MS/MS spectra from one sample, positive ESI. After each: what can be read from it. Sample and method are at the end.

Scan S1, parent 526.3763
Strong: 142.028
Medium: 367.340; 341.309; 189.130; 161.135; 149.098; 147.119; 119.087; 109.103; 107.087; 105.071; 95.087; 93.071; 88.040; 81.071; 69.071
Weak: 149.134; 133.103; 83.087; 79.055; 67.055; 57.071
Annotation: Fragments with one fitting formula: 88.040 C3H6NO2+, 83.087 C6H11+, 81.071 C6H9+, 79.055 C6H7+, 69.071 C5H9+, 67.055 C5H7+, 57.071 C4H9+. Retention time: 6.7 min.

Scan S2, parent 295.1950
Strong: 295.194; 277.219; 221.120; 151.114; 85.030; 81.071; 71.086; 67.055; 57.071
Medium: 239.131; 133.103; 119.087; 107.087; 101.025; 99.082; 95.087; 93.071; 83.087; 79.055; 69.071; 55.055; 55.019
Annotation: Mass differences fit C4H8 to 239.131. Fragments with one fitting formula: 95.087 C7H11+, 93.071 C7H9+, 83.087 C6H11+, 81.071 C6H9+, 79.055 C6H7+, 71.086 C5H11+, 69.071 C5H9+, 67.055 C5H7+, 57.071 C4H9+, 55.055 C4H7+, 55.019 C3H3O+. Retention time: 6.7 min.

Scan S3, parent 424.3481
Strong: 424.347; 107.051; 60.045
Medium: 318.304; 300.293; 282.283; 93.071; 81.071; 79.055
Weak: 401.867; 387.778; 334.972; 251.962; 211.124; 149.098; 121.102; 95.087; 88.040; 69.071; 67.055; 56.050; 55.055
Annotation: Fragments with one fitting formula: 121.102 C9H13+, 88.040 C3H6NO2+, 81.071 C6H9+, 79.055 C6H7+, 69.071 C5H9+, 67.055 C5H7+, 60.045 C2H6NO+, 56.050 C3H6N+, 55.055 C4H7+. Retention time: 6.9 min.

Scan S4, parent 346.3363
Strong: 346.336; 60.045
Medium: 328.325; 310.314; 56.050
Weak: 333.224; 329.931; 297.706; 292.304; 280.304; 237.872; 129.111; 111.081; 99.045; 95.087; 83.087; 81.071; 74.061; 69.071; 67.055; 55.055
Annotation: Mass differences fit H2O to 328.325, 2 H2O to 310.314. Fragments with one fitting formula: 81.071 C6H9+, 69.071 C5H9+, 60.045 C2H6NO+, 56.050 C3H6N+, 55.055 C4H7+. Retention time: 7.0 min.

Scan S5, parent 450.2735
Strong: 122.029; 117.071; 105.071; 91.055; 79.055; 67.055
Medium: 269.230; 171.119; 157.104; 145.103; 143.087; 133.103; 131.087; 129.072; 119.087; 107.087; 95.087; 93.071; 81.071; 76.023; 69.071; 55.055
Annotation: Fragments with one fitting formula: 93.071 C7H9+, 79.055 C6H7+, 69.071 C5H9+, 67.055 C5H7+, 55.055 C4H7+. Retention time: 7.1 min.

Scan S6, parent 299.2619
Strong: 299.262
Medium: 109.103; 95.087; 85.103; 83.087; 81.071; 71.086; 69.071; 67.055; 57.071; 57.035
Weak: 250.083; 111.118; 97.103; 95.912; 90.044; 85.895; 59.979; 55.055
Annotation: Fragments with one fitting formula: 83.087 C6H11+, 81.071 C6H9+, 71.086 C5H11+, 69.071 C5H9+, 67.055 C5H7+, 57.071 C4H9+, 57.035 C3H5O+, 55.055 C4H7+. Retention time: 7.1 min.

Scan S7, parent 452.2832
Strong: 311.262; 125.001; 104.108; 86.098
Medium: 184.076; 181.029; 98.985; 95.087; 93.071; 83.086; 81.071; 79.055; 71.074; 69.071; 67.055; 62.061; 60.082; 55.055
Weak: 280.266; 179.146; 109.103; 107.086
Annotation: Mass differences fit C2H8NO4P to 311.262. Fragments with one fitting formula: 107.086 C8H11+, 95.087 C7H11+, 86.098 C5H12N+, 83.086 C6H11+, 81.071 C6H9+, 79.055 C6H7+, 69.071 C5H9+, 67.055 C5H7+, 62.061 C2H8NO+, 60.082 C3H10N+, 55.055 C4H7+. Retention time: 7.2 min.

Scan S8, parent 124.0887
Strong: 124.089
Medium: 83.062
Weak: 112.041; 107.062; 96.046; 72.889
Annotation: Mass differences fit NH3 to 107.062. Fragments with one fitting formula: 83.062 C4H7N2+. Retention time: 7.3 min.

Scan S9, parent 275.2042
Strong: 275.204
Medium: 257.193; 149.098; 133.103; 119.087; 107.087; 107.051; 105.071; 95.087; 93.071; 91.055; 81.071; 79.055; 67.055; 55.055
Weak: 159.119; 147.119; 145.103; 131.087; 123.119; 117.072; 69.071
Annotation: Mass differences fit H2O to 257.193. Fragments with one fitting formula: 69.071 C5H9+, 67.055 C5H7+, 55.055 C4H7+. Retention time: 7.3 min.

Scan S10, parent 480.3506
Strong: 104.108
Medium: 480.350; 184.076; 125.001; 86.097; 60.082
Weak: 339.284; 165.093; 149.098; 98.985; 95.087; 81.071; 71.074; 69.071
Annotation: Fragments with one fitting formula: 86.097 C5H12N+, 60.082 C3H10N+. Retention time: 7.4 min.

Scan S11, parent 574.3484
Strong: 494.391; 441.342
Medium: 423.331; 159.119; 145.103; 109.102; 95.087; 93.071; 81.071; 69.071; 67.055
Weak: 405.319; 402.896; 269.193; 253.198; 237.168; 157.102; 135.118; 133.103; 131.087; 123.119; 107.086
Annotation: Best ion formula, uncertain: C27H54NNaO8P+. Another ion of the same compound would help confirm this. Retention time: 7.5 min.
Peak assignments: 67.055 C5H7+ | 69.071 C5H9+ | 81.071 C6H9+ | 93.071 C7H9+ | 95.087 C7H11+ | 107.086 C8H11+ | 109.102 C8H13+ | 157.102 C12H13+

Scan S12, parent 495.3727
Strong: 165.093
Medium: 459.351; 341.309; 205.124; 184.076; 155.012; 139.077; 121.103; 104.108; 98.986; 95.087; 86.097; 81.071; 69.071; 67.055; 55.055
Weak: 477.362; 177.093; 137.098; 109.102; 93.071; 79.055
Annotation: Mass differences fit 2 H2O to 459.351. Fragments with one fitting formula: 109.102 C8H13+, 95.087 C7H11+, 86.097 C5H12N+, 81.071 C6H9+, 79.055 C6H7+, 69.071 C5H9+, 67.055 C5H7+, 55.055 C4H7+. Retention time: 7.6 min.

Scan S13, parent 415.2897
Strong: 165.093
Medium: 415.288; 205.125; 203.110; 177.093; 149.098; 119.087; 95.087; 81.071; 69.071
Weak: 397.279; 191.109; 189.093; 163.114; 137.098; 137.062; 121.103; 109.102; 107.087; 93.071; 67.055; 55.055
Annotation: Fragments with one fitting formula: 95.087 C7H11+, 81.071 C6H9+, 69.071 C5H9+, 67.055 C5H7+, 55.055 C4H7+. Retention time: 7.7 min.

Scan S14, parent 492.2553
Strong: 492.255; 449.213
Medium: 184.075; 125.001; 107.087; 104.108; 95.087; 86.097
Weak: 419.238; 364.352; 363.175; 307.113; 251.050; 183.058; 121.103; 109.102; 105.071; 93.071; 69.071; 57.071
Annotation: Fragments with one fitting formula: 109.102 C8H13+, 105.071 C8H9+, 93.071 C7H9+, 86.097 C5H12N+, 69.071 C5H9+, 57.071 C4H9+. Retention time: 7.7 min.

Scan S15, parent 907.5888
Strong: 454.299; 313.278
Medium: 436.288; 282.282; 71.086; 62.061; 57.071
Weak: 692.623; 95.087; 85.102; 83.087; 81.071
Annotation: Possibly a dimer of the ion at 454.299. Fragments with one fitting formula: 95.087 C7H11+, 85.102 C6H13+, 83.087 C6H11+, 81.071 C6H9+, 71.086 C5H11+, 62.061 C2H8NO+, 57.071 C4H9+. Retention time: 7.7 min.

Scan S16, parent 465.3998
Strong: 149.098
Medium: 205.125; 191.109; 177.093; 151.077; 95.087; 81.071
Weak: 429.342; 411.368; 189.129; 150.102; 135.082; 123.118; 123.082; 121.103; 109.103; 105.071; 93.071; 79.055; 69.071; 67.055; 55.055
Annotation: Fragments with one fitting formula: 81.071 C6H9+, 69.071 C5H9+, 67.055 C5H7+. Retention time: 7.8 min.

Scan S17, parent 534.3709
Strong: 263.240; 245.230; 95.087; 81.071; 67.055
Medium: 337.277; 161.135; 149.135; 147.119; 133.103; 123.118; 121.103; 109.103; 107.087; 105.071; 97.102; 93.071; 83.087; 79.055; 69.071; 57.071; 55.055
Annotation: Fragments with one fitting formula: 97.102 C7H13+, 83.087 C6H11+, 81.071 C6H9+, 79.055 C6H7+, 69.071 C5H9+, 67.055 C5H7+, 57.071 C4H9+, 55.055 C4H7+. Retention time: 7.8 min.

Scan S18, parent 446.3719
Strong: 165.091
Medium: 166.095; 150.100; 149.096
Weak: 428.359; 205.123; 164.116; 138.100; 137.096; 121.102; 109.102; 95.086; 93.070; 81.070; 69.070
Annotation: Likely formula C29H48O3 ([M+H]+, ion C29H49O3+). Class: Prenol lipids. The selected precursor is its M+1 isotope peak. Retention time: 8.1 min.

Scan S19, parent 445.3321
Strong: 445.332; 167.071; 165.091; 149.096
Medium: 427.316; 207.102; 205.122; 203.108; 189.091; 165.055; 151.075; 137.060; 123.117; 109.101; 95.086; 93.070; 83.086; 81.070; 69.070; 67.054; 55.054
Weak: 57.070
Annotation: Best ion formula, uncertain: C28H45O4+. A better scan would help confirm this. Retention time: 8.2 min.
Peak assignments: 55.054 C4H7+ | 57.070 C4H9+ | 67.054 C5H7+ | 69.070 C5H9+ | 81.070 C6H9+ | 83.086 C6H11+ | 93.070 C7H9+ | 95.086 C7H11+ | 109.101 C8H13+ | 123.117 C9H15+ | 137.060 C8H9O2+ | 149.096 C10H13O+ | 151.075 C9H11O2+ | 165.055 C9H9O3+ | 165.091 C10H13O2+ | 167.071 C9H11O3+ | 189.091 C12H13O2+ | 203.108 C13H15O2+ | 205.122 C13H17O2+ | 207.102 C12H15O3+ | 445.332 C28H45O4+ precursor

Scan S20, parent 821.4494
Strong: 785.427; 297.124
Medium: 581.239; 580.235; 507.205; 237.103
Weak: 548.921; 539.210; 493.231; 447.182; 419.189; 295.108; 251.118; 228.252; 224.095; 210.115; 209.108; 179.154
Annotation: Likely formula C48H60N4O8 ([M+H]+, ion C48H61N4O8+). Retention time: 8.4 min.
Peak assignments: 179.154 C11H19N2+ | 209.108 C14H13N2+ | 237.103 C15H13N2O+ | 251.118 C16H15N2O+ | 295.108 C17H15N2O3+ | 297.124 C17H17N2O3+ | 419.189 C27H23N4O+ | 539.210 C33H31O7+ | 580.235 C35H34NO7+ | 581.239 C33H33N4O6+ | 785.427 C48H57N4O6+ (loss of 2 H2O)

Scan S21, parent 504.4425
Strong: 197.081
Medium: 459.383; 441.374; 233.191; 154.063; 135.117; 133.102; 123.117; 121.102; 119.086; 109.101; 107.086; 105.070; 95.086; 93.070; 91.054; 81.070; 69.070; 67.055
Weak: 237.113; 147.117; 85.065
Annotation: Mass differences fit C2H7N to 459.383. Fragments with one fitting formula: 147.117 C11H15+, 135.117 C10H15+, 133.102 C10H13+, 123.117 C9H15+, 121.102 C9H13+, 119.086 C9H11+, 109.101 C8H13+, 107.086 C8H11+, 105.070 C8H9+, 95.086 C7H11+, 93.070 C7H9+, 91.054 C7H7+, 81.070 C6H9+, 69.070 C5H9+, 67.055 C5H7+. Retention time: 8.5 min.

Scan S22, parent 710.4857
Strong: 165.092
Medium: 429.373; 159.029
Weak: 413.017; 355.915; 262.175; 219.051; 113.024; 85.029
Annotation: Formula candidates: C39H68NO10+ (81% of fragment height). Retention time: 8.6 min.

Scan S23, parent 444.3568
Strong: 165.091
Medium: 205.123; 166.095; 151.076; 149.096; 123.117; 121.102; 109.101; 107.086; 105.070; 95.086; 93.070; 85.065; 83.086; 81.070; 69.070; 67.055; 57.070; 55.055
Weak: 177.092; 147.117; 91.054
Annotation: Best ion formula, uncertain: C29H47O3+. The selected precursor is its M+1 isotope peak. Retention time: 8.8 min.

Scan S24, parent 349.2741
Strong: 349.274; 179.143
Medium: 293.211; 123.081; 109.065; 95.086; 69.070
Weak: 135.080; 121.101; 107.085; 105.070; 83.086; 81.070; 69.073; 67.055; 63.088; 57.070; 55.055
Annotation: Tentatively 12,15-Epoxy-13,14-dimethyleicosa-10,12,14-trienoic acid, CCCCCc1oc(C=CCCCCCCCCC(=O)O)c(C)c1C or a related isomer (C22H36O3, [M+H]+). Class: Fatty Acyls. Retention time: 9.1 min.
Chance of each structure for C22H36O3 [M+H]+: 12,15-Epoxy-13,14-dimethyleicosa-10,12,14-trienoic acid, CCCCCc1oc(C=CCCCCCCCCC(=O)O)c(C)c1C: 54% | other: 46%
Peak assignments: 55.055 C4H7+ | 57.070 C4H9+ | 67.055 C5H7+ | 69.070 C5H9+ | 81.070 C6H9+ | 83.086 C6H11+ | 95.086 C7H11+ | 105.070 C8H9+ | 107.085 C8H11+ | 109.065 C7H9O+ | 121.101 C9H13+ | 123.081 C8H11O+ | 135.080 C9H11O+ | 179.143 C12H19O+ | 293.211 C18H29O3+ (loss of C4H8) | 349.274 C22H37O3+ precursor

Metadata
Organism or sample type: Mus musculus
Mass spectrometer: Q Exactive
Title: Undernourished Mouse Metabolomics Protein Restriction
